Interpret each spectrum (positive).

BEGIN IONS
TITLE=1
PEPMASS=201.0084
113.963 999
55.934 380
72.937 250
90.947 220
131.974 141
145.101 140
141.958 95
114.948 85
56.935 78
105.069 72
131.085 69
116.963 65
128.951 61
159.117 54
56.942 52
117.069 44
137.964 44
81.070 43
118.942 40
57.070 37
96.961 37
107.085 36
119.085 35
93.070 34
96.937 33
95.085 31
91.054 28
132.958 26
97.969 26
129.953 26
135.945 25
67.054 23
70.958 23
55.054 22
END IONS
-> Reads as iron adduct ion (FeC6H11NO3+). Retention time: 12.1 min.

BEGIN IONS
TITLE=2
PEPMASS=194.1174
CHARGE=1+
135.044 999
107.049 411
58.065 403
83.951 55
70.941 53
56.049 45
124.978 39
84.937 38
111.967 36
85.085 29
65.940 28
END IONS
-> [M]+ of C11H16NO2; a weak lead is (4-carboxyphenyl)methyl-trimethylazanium, C[N+](C)(C)Cc1ccc(C(=O)O)cc1 or something close to it. Retention time: 12.9 min.
Peaks:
  56.049 = C3H6N+ (loss of C8H10O2)
  58.065 = C3H8N+ (loss of C8H8O2)
  107.049 = C7H7O+ (loss of C4H9NO)
  135.044 = C8H7O2+ (loss of C3H9N)
Candidates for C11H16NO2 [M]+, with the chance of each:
  (4-carboxyphenyl)methyl-trimethylazanium, C[N+](C)(C)Cc1ccc(C(=O)O)cc1 (0.34)
  (3-carboxyphenyl)methyl-trimethylazanium, C[N+](C)(C)Cc1cccc(C(=O)O)c1 (0.06)
  other (0.60)

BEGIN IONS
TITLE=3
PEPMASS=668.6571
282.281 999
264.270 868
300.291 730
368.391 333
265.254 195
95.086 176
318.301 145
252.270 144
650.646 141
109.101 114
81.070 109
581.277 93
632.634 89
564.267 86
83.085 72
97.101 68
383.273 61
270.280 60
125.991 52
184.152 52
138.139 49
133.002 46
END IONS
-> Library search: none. Formula: undetermined. Losses from the precursor: H2O to 650.646. Low-mass fragments fit 109.101 C8H13+, 97.101 C7H13+, 95.086 C7H11+, 83.085 C6H11+, 81.070 C6H9+. Retention time: 14.8 min.

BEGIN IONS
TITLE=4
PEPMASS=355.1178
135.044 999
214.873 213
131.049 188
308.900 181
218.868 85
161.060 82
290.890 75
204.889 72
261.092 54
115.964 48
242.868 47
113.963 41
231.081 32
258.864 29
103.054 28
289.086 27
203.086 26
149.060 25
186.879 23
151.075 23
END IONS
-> [M+H]+ of C20H18O6; a weak lead is Hinokinin, O=C1OCC(Cc2ccc3c(c2)OCO3)C1Cc1ccc2c(c1)OCO2 or something close to it. Class: Furanoid lignans. Retention time: 12.4 min.
Peaks:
  131.049 = C9H7O+
  135.044 = C8H7O2+
  161.060 = C10H9O2+ (loss of C10H10O4)
Candidates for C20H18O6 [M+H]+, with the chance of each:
  Hinokinin, O=C1OCC(Cc2ccc3c(c2)OCO3)C1Cc1ccc2c(c1)OCO2 (0.36)
  other (0.64)

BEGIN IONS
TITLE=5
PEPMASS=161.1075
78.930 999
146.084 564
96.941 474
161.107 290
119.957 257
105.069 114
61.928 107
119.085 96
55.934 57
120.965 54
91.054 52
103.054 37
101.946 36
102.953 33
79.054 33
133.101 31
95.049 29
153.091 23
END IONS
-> C10H13N2+; most likely C10H12N2 as [M+H]+. No structure assigned. Some main peaks are unassigned, so the spectrum may be mixed. Retention time: 12.3 min.

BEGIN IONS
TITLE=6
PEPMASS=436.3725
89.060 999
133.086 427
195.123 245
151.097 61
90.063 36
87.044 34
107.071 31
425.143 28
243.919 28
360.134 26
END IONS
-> Best ion formula, uncertain: C24H51O6+. The selected precursor is its M+1 isotope peak. Retention time: 15.1 min.

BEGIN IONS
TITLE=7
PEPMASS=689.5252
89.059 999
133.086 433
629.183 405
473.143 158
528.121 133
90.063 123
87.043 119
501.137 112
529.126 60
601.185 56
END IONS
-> Best ion formula, uncertain: C34H74NO12+. The selected precursor is its M+1 isotope peak. Retention time: 15.3 min.

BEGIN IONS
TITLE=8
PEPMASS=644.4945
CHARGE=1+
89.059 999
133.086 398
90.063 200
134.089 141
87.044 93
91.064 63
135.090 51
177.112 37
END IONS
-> C32H70NO11+; most likely C32H66O11 as [M+NH4]+. No structure assigned. Class: Organooxygen compounds. Retention time: 13.5 min.
Peaks:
  87.044 = C4H7O2+
  89.059 = C4H9O2+
  133.086 = C6H13O3+
Candidates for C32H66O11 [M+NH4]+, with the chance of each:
  CCCCCCCCCCCCOCCOCCOCCOCCOCCOCCOCCOCCOCCOCCO (0.20)
  CC(C)CC(C)CC(CC(C)C)OCCOCCOCCOCCOCCOCCOCCOCCOCCOCCO (0.06)
  CCCCCCCCCCC(C)OCCOCCOCCOCCOCCOCCOCCOCCOCCOCCO (in silico) (0.04)
  other (0.70)

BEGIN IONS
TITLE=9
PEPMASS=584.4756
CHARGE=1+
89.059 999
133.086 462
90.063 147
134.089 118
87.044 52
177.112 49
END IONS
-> [M+NH4]+ of C30H62O9; a weak lead is CCCCCCCCCCCCCCOCCOCCOCCOCCOCCOCCOCCOCCO or something close to it. Class: Organooxygen compounds. Retention time: 15.0 min.
Peaks:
  87.044 = C4H7O2+
  89.059 = C4H9O2+
  133.086 = C6H13O3+
  177.112 = C8H17O4+
Candidates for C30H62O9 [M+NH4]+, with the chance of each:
  CCCCCCCCCCCCCCOCCOCCOCCOCCOCCOCCOCCOCCO (0.47)
  other (0.53)

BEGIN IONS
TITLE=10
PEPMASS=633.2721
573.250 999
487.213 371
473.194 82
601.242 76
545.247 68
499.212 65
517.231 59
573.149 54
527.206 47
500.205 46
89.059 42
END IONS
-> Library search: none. Formula: undetermined. Losses from the precursor: C2H4O2 to 573.250, C6H10O4 to 487.213. Retention time: 15.3 min.

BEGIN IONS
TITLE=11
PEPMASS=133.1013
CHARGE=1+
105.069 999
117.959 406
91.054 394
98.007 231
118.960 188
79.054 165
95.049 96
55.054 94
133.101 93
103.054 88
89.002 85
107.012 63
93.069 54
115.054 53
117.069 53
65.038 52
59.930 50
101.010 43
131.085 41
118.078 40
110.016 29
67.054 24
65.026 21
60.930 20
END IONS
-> Composition C10H13+; not identified further. A better scan would help confirm this. Retention time: 13.1 min.
Peaks:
  55.054 = C4H7+ (loss of C6H6)
  65.038 = C5H5+ (loss of C5H8)
  79.054 = C6H7+ (loss of C4H6)
  91.054 = C7H7+ (loss of C3H6)
  93.069 = C7H9+ (loss of C3H4)
  103.054 = C8H7+ (loss of C2H6)
  105.069 = C8H9+ (loss of C2H4)
  117.069 = C9H9+ (loss of CH4)
  133.101 = C10H13+ precursor

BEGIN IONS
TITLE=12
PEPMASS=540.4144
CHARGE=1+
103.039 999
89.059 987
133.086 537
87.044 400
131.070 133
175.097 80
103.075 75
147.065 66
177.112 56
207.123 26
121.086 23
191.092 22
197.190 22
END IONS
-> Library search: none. Formula: undetermined. Low-mass fragments fit 147.065 C6H11O4+, 133.086 C6H13O3+, 131.070 C6H11O3+, 103.075 C5H11O2+, 103.039 C4H7O3+, 89.059 C4H9O2+, 87.044 C4H7O2+. Possible markers: 133.086 (polyethylene glycol unit), 89.059 (polyethylene glycol unit). Retention time: 14.2 min.

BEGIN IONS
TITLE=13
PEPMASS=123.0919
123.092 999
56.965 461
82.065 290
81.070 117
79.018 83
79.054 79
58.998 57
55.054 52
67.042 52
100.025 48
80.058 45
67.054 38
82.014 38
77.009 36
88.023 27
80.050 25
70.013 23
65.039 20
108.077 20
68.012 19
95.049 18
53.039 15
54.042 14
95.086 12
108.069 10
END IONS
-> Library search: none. Formula: undetermined. Low-mass fragments fit 82.065 C5H8N+, 81.070 C6H9+, 80.050 C5H6N+, 79.054 C6H7+, 67.054 C5H7+, 55.054 C4H7+. Retention time: 12.6 min.

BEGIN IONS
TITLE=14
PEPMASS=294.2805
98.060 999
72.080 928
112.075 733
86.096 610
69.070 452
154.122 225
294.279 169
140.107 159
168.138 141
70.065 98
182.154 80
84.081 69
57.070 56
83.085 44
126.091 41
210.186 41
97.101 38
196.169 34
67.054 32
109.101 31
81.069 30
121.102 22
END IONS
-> A weak lead: FA 15:1 amide of pyrrolidine, C19H35NO, [M+H]+. Retention time: 14.9 min.
Peaks:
  57.070 = C4H9+
  69.070 = C5H9+
  70.065 = C4H8N+
  72.080 = C4H10N+
  83.085 = C6H11+
  84.081 = C5H10N+
  86.096 = C5H12N+
  98.060 = C5H8NO+ (loss of C14H28)
  112.075 = C6H10NO+ (loss of C13H26)
  126.091 = C7H12NO+ (loss of C12H24)
  140.107 = C8H14NO+ (loss of C11H22)
  154.122 = C9H16NO+ (loss of C10H20)
  168.138 = C10H18NO+ (loss of C9H18)
  182.154 = C11H20NO+ (loss of C8H16)
  210.186 = C13H24NO+ (loss of C6H12)
  294.279 = C19H36NO+ precursor

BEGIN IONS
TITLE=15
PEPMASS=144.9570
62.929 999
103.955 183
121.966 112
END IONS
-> Likely inorganic or metal-containing ion. Retention time: 13.5 min.

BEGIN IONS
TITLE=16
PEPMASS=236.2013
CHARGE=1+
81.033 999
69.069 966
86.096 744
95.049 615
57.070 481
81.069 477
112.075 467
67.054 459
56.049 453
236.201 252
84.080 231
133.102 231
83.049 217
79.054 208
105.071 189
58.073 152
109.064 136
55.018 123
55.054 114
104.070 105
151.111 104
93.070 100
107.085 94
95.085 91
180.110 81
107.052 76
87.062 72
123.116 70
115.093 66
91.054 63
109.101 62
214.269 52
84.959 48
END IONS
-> Likely the lipid FA 10:2 amide of piperidine (C15H25NO, [M+H]+). Retention time: 11.9 min.
Peaks:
  55.018 = C3H3O+ (loss of C12H23N)
  55.054 = C4H7+ (loss of C11H19NO)
  56.049 = C3H6N+ (loss of C12H20O)
  57.070 = C4H9+ (loss of C11H17NO)
  67.054 = C5H7+ (loss of C10H19NO)
  69.069 = C5H9+ (loss of C10H17NO)
  79.054 = C6H7+ (loss of C9H19NO)
  81.033 = C5H5O+ (loss of C10H21N)
  81.069 = C6H9+ (loss of C9H17NO)
  83.049 = C5H7O+ (loss of C10H19N)
  84.080 = C5H10N+ (loss of C10H16O)
  86.096 = C5H12N+ (loss of C10H14O)
  91.054 = C7H7+ (loss of C8H19NO)
  93.070 = C7H9+ (loss of C8H17NO)
  95.049 = C6H7O+ (loss of C9H19N)
  95.085 = C7H11+ (loss of C8H15NO)
  107.085 = C8H11+ (loss of C7H15NO)
  109.064 = C7H9O+ (loss of C8H17N)
  109.101 = C8H13+ (loss of C7H13NO)
  112.075 = C6H10NO+ (loss of C9H16)
  123.116 = C9H15+ (loss of C6H11NO)
  151.111 = C10H15O+ (loss of C5H11N)
  236.201 = C15H26NO+ precursor

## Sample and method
Species: Piper nigrum
Sample metadata: method: Orbitrap ID-X, LC-MS/MS
Study: MZmine-GNPS FBMN-IIMN Workshop Prague 2021 Raw and Processeed Data
